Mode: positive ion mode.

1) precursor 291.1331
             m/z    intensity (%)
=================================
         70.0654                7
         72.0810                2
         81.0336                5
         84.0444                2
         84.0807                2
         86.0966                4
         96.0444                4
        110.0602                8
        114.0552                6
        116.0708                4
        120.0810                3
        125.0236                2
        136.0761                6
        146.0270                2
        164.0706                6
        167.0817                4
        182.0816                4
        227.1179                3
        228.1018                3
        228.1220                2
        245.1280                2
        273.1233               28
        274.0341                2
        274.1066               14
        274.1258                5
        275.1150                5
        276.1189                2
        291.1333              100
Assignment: Tentative composition C15H19N2O4+. This scan alone may not settle the call. RT = 64 s.
Peak assignments: 70.0654 = C4H8N+; 72.0810 = C4H10N+; 81.0336 = C5H5O+; 84.0444 = C4H6NO+; 84.0807 = C5H10N+; 86.0966 = C5H12N+; 96.0444 = C5H6NO+; 110.0602 = C6H8NO+; 114.0552 = C5H8NO2+; 116.0708 = C5H10NO2+; 120.0810 = C8H10N+; 125.0236 = C6H5O3+; 136.0761 = C8H10NO+; 164.0706 = C9H10NO2+; 167.0817 = C8H11N2O2+; 182.0816 = C9H12NO3+; 227.1179 = C14H15N2O+; 228.1018 = C14H14NO2+; 245.1280 = C14H17N2O2+; 273.1233 = C15H17N2O3+; 275.1150 = C15H17NO4+•; 291.1333 = C15H19N2O4+ precursor

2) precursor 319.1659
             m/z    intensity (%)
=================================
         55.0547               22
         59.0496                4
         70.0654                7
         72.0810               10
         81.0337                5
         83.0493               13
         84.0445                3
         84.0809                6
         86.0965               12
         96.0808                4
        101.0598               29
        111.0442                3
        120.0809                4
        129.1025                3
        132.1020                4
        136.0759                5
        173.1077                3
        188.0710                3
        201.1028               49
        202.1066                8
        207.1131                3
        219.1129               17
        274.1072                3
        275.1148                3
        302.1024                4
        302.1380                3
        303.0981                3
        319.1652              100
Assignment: Ranked ion formulas (unconfirmed): C17H23N2O4+, score 0.80. Under C17H23N2O4+: fragments: 274.1072 C15H16NO4+, 219.1129 C12H15N2O2+, 207.1131 C11H15N2O2+, 201.1028 C12H13N2O+, 188.0710 C11H10NO2+, 173.1077 C11H13N2+, 136.0759 C8H10NO+, 132.1020 C6H14NO2+, 129.1025 C6H13N2O+, 120.0809 C8H10N+, 111.0442 C6H7O2+, 101.0598 C5H9O2+, 96.0808 C6H10N+, 86.0965 C5H12N+, 84.0809 C5H10N+, 84.0445 C4H6NO+, 83.0493 C5H7O+, 81.0337 C5H5O+, 72.0810 C4H10N+, 70.0654 C4H8N+, 59.0496 C3H7O+, 55.0547 C4H7+. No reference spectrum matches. RT = 71 s

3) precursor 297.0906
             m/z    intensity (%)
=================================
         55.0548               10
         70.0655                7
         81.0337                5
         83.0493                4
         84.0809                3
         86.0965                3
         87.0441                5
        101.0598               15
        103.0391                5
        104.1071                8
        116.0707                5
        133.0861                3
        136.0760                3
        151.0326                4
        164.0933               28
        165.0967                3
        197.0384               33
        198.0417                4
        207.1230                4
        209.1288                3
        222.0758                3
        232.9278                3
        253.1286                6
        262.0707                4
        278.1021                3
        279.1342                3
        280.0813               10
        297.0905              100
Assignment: Precursor loses C6H10O4 to 151.0326. Small ions: 136.0760 C8H10NO+, 133.0861 C6H13O3+, 116.0707 C5H10NO2+, 103.0391 C4H7O3+, 101.0598 C5H9O2+, 87.0441 C4H7O2+, 86.0965 C5H12N+, 84.0809 C5H10N+, 83.0493 C5H7O+, 81.0337 C5H5O+, 70.0655 C4H8N+, 55.0548 C4H7+. Formula: undetermined. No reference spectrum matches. RT = 62 s

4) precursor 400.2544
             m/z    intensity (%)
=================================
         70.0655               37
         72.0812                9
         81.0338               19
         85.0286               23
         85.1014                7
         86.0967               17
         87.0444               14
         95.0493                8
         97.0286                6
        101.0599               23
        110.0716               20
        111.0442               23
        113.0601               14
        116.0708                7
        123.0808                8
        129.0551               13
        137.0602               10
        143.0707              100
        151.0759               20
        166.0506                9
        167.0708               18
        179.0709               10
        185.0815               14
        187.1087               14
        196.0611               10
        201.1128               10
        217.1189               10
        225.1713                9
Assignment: Tentative composition C17H38NO9+. RT = 90 s.
Peak assignments: 81.0338 = C5H5O+; 85.0286 = C4H5O2+; 85.1014 = C6H13+; 87.0444 = C4H7O2+; 95.0493 = C6H7O+; 97.0286 = C5H5O2+; 101.0599 = C5H9O2+; 111.0442 = C6H7O2+; 113.0601 = C6H9O2+; 123.0808 = C8H11O+; 129.0551 = C6H9O3+; 137.0602 = C8H9O2+; 143.0707 = C7H11O3+; 151.0759 = C9H11O2+; 166.0506 = C8H8NO3+; 167.0708 = C9H11O3+; 179.0709 = C10H11O3+; 185.0815 = C9H13O4+; 196.0611 = C9H10NO4+; 201.1128 = C10H17O4+

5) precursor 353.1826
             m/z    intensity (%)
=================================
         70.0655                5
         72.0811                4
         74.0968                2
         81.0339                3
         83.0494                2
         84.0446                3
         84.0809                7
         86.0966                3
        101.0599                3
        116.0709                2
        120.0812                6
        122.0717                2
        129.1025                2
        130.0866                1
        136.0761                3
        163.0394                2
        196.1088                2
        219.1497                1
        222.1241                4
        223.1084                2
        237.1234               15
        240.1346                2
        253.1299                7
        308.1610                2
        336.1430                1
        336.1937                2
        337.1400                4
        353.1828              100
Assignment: Precursor loses CH3NO to 308.1610. Small ions: 136.0761 C8H10NO+, 130.0866 C6H12NO2+, 129.1025 C6H13N2O+, 122.0717 C6H8N3+, 120.0812 C8H10N+, 116.0709 C5H10NO2+, 101.0599 C5H9O2+, 86.0966 C5H12N+, 84.0809 C5H10N+, 84.0446 C4H6NO+, 83.0494 C5H7O+, 81.0339 C5H5O+, 74.0968 C4H12N+, 72.0811 C4H10N+, 70.0655 C4H8N+. Ranked ion formulas (unconfirmed): C16H25N4O5+, score 0.15. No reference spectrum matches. RT = 67 s

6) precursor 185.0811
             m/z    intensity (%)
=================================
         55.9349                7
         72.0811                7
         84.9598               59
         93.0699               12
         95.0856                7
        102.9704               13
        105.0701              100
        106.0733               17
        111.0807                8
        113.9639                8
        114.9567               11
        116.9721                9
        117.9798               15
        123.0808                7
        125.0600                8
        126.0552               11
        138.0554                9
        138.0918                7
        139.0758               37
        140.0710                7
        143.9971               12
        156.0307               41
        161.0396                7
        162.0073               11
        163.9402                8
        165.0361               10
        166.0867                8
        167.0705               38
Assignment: Composition C9H13O4+; not identified further. RT = 94 s

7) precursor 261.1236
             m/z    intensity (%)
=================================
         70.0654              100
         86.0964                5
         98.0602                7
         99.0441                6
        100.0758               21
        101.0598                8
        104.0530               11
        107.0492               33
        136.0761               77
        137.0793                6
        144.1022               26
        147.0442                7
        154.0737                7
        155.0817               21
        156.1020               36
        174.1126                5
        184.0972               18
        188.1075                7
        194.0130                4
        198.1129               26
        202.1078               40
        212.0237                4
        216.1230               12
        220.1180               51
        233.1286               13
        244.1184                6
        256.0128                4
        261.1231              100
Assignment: [M+H]+ of C14H16N2O3; a weak lead is cyclo(tyrosyl-prolyl), O=C1NC(Cc2ccc(O)cc2)C(=O)N2CCCC12 or something close to it. Likely class: Carboxylic acids and derivatives. RT = 89 s.
Peak assignments: 70.0654 = C4H8N+; 86.0964 = C5H12N+; 98.0602 = C5H8NO+; 99.0441 = C5H7O2+; 100.0758 = C5H10NO+; 101.0598 = C5H9O2+; 107.0492 = C7H7O+; 136.0761 = C8H10NO+; 147.0442 = C9H7O2+; 155.0817 = C7H11N2O2+; 156.1020 = C8H14NO2+; 184.0972 = C9H14NO3+; 188.1075 = C12H14NO+; 233.1286 = C13H17N2O2+; 261.1231 = C14H17N2O3+ precursor
Possible structures for C14H16N2O3 [M+H]+ (probability): cyclo(tyrosyl-prolyl), O=C1NC(Cc2ccc(O)cc2)C(=O)N2CCCC12 0.65; O=C1NC2CCCN(C2=O)C1Cc1ccc(O)cc1 0.04; none of these 0.31

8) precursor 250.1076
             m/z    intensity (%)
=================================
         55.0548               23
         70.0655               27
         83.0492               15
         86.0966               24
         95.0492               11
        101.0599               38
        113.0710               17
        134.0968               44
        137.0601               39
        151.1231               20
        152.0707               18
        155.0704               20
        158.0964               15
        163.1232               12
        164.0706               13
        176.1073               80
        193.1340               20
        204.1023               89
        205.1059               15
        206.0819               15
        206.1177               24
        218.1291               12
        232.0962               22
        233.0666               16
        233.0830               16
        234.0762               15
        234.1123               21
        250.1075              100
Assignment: Tentative composition C13H16NO4+. This spectrum alone may not be enough to confirm it. RT = 72 s.
Peak assignments: 55.0548 = C4H7+; 70.0655 = C4H8N+; 83.0492 = C5H7O+; 86.0966 = C5H12N+; 95.0492 = C6H7O+; 101.0599 = C5H9O2+; 134.0968 = C9H12N+; 137.0601 = C8H9O2+; 152.0707 = C8H10NO2+; 155.0704 = C8H11O3+; 158.0964 = C11H12N+; 164.0706 = C9H10NO2+; 176.1073 = C11H14NO+; 204.1023 = C12H14NO2+; 206.0819 = C11H12NO3+; 206.1177 = C12H16NO2+; 234.0762 = C12H12NO4+; 250.1075 = C13H16NO4+ precursor

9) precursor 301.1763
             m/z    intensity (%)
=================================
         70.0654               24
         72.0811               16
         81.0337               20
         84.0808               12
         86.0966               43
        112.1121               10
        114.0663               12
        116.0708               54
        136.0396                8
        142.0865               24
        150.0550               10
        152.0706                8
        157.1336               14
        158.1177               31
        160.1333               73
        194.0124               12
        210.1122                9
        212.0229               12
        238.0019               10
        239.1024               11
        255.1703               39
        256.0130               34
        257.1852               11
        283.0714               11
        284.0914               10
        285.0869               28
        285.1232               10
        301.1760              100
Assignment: Tentative composition C14H25N2O5+. Likely class: Carboxylic acids and derivatives. RT = 90 s.
Peak assignments: 70.0654 = C4H8N+; 72.0811 = C4H10N+; 81.0337 = C5H5O+; 84.0808 = C5H10N+; 86.0966 = C5H12N+; 112.1121 = C7H14N+; 116.0708 = C5H10NO2+; 136.0396 = C7H6NO2+; 142.0865 = C7H12NO2+; 150.0550 = C8H8NO2+; 152.0706 = C8H10NO2+; 157.1336 = C8H17N2O+; 158.1177 = C8H16NO2+; 160.1333 = C8H18NO2+; 210.1122 = C11H16NO3+; 239.1024 = C11H15N2O4+; 255.1703 = C13H23N2O3+; 301.1760 = C14H25N2O5+ precursor

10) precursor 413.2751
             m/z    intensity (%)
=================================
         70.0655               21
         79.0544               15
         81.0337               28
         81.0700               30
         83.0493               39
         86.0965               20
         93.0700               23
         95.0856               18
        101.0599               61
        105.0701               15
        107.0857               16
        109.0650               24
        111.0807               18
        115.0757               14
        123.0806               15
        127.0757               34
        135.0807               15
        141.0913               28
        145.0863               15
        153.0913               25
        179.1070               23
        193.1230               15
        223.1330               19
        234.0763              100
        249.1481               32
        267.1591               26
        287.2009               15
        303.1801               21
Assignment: Small ions: 153.0913 C9H13O2+, 145.0863 C7H13O3+, 141.0913 C8H13O2+, 135.0807 C9H11O+, 127.0757 C7H11O2+, 123.0806 C8H11O+, 115.0757 C6H11O2+, 111.0807 C7H11O+, 109.0650 C7H9O+, 107.0857 C8H11+, 105.0701 C8H9+, 101.0599 C5H9O2+, 95.0856 C7H11+, 93.0700 C7H9+, 86.0965 C5H12N+, 83.0493 C5H7O+, 81.0700 C6H9+, 81.0337 C5H5O+, 79.0544 C6H7+, 70.0655 C4H8N+. Formula: undetermined. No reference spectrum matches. RT = 92 s

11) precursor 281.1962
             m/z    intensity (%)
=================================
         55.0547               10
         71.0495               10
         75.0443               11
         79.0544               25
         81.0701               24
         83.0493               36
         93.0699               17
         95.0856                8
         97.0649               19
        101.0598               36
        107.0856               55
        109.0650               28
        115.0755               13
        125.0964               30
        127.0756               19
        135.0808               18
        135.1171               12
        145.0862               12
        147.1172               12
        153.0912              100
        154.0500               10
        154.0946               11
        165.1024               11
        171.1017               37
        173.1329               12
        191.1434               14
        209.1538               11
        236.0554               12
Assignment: C13H29O6+; most likely C13H28O6 as [M+H]+. No structure assigned. RT = 58 s.
Peak assignments: 55.0547 = C4H7+; 71.0495 = C4H7O+; 75.0443 = C3H7O2+; 79.0544 = C6H7+; 81.0701 = C6H9+; 83.0493 = C5H7O+; 93.0699 = C7H9+; 95.0856 = C7H11+; 97.0649 = C6H9O+; 101.0598 = C5H9O2+; 107.0856 = C8H11+; 109.0650 = C7H9O+; 115.0755 = C6H11O2+; 125.0964 = C8H13O+; 127.0756 = C7H11O2+; 135.0808 = C9H11O+; 135.1171 = C10H15+; 145.0862 = C7H13O3+; 147.1172 = C11H15+; 153.0912 = C9H13O2+; 191.1434 = C13H19O+; 209.1538 = C13H21O2+

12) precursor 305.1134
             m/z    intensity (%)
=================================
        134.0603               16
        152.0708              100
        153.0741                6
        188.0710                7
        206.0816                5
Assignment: Tentative composition C15H17N2O5+. RT = 93 s.
Peak assignments: 134.0603 = C8H8NO+; 152.0708 = C8H10NO2+; 188.0710 = C11H10NO2+; 206.0816 = C11H12NO3+
Possible structures for C15H16N2O5 [M+H]+ (probability): Cc1ncc(CO)c(CNc2cc(C(=O)O)ccc2O)c1O (in silico) 0.10; none of these 0.90

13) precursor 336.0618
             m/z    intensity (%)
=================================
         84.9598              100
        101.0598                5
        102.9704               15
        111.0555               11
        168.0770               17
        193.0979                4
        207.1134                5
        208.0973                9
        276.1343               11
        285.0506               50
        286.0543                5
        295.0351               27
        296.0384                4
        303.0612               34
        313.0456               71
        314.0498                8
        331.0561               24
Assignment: Small ions: 168.0770 C7H10N3O2+, 111.0555 C5H7N2O+, 101.0598 C5H9O2+. Formula: undetermined. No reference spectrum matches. RT = 85 s

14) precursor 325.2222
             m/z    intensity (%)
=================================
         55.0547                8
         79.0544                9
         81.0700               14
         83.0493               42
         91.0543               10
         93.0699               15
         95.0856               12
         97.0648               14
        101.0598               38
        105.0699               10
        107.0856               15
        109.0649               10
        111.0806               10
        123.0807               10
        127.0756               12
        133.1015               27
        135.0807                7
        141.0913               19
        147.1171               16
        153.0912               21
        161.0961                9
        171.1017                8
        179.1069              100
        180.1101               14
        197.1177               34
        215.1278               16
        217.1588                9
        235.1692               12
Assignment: Small ions: 123.0807 C8H11O+, 111.0806 C7H11O+, 109.0649 C7H9O+, 107.0856 C8H11+, 105.0699 C8H9+, 101.0598 C5H9O2+, 97.0648 C6H9O+, 95.0856 C7H11+, 93.0699 C7H9+, 91.0543 C7H7+, 83.0493 C5H7O+, 81.0700 C6H9+, 79.0544 C6H7+, 55.0547 C4H7+. Ranked ion formulas (unconfirmed): C15H33O7+, score 0.18. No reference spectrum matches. RT = 64 s

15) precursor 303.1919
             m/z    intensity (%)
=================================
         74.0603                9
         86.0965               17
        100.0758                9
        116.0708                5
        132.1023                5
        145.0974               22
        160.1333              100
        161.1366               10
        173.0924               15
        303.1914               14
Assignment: C14H27N2O5+; most likely C14H26N2O5 as [M+H]+. No structure assigned. Likely class: Carboxylic acids and derivatives. RT = 61 s.
Peak assignments: 74.0603 = C3H8NO+; 86.0965 = C5H12N+; 100.0758 = C5H10NO+; 116.0708 = C5H10NO2+; 132.1023 = C6H14NO2+; 145.0974 = C6H13N2O2+; 160.1333 = C8H18NO2+; 173.0924 = C7H13N2O3+; 303.1914 = C14H27N2O5+ precursor

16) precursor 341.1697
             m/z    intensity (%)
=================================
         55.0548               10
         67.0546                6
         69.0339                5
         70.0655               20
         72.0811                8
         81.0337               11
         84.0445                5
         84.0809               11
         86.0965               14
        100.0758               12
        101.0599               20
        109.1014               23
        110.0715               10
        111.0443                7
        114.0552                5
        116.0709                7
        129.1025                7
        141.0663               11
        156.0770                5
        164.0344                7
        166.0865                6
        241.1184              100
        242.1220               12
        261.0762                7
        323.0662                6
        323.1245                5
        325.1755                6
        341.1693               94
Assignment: Small ions: 141.0663 C6H9N2O2+, 129.1025 C6H13N2O+, 116.0709 C5H10NO2+, 114.0552 C5H8NO2+, 111.0443 C6H7O2+, 110.0715 C5H8N3+, 109.1014 C8H13+, 101.0599 C5H9O2+, 100.0758 C5H10NO+, 86.0965 C5H12N+, 84.0809 C5H10N+, 84.0445 C4H6NO+, 81.0337 C5H5O+, 72.0811 C4H10N+, 70.0655 C4H8N+, 69.0339 C4H5O+, 67.0546 C5H7+, 55.0548 C4H7+. Ranked ion formulas (unconfirmed): C16H25N2O6+, score 0.43. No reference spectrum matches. RT = 71 s

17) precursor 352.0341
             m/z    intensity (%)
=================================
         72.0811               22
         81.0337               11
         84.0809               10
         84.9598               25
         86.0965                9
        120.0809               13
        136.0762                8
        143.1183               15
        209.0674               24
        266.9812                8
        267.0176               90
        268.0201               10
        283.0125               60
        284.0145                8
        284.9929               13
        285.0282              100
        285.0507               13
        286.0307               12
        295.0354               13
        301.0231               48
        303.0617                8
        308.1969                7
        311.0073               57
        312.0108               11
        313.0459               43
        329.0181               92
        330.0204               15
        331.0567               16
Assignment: Small ions: 143.1183 C7H15N2O+, 136.0762 C8H10NO+, 120.0809 C8H10N+, 86.0965 C5H12N+, 84.0809 C5H10N+, 81.0337 C5H5O+, 72.0811 C4H10N+. Formula: undetermined. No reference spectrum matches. RT = 85 s

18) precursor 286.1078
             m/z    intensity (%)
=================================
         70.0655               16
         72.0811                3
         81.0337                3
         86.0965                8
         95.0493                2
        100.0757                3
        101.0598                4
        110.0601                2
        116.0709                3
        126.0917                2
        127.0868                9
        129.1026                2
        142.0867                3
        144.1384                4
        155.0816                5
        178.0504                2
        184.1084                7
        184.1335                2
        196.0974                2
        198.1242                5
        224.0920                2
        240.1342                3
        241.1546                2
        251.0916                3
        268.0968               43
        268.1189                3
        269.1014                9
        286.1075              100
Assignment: C16H16NO4+; most likely C16H15NO4 as [M+H]+. No structure assigned. RT = 91 s.
Peak assignments: 70.0655 = C4H8N+; 72.0811 = C4H10N+; 81.0337 = C5H5O+; 95.0493 = C6H7O+; 100.0757 = C5H10NO+; 101.0598 = C5H9O2+; 110.0601 = C6H8NO+; 116.0709 = C5H10NO2+; 178.0504 = C9H8NO3+; 268.0968 = C16H14NO3+; 286.1075 = C16H16NO4+ precursor
Possible structures for C16H15NO4 [M+H]+ (probability): Coumarin 343, O=C(O)c1cc2cc3c4c(c2oc1=O)CCCN4CCC3 0.47; none of these 0.53

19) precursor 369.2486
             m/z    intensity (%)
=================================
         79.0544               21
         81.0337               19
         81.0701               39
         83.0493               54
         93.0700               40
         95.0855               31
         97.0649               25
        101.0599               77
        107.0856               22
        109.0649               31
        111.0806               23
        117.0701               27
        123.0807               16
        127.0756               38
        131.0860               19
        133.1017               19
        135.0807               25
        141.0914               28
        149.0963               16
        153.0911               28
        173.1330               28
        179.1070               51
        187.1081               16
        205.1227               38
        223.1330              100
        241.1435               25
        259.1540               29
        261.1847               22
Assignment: Small ions: 149.0963 C10H13O+, 141.0914 C8H13O2+, 135.0807 C9H11O+, 133.1017 C10H13+, 131.0860 C10H11+, 127.0756 C7H11O2+, 123.0807 C8H11O+, 117.0701 C9H9+, 111.0806 C7H11O+, 109.0649 C7H9O+, 107.0856 C8H11+, 101.0599 C5H9O2+, 97.0649 C6H9O+, 95.0855 C7H11+, 93.0700 C7H9+, 83.0493 C5H7O+, 81.0701 C6H9+, 81.0337 C5H5O+, 79.0544 C6H7+. Formula: undetermined. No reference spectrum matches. RT = 88 s

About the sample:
Sample origin: Homo sapiens
Instrument: Q Exactive
Preparation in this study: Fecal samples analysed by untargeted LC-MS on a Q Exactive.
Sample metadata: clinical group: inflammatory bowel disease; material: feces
Data set: IBD Stool Samples Metabolomics
Accession: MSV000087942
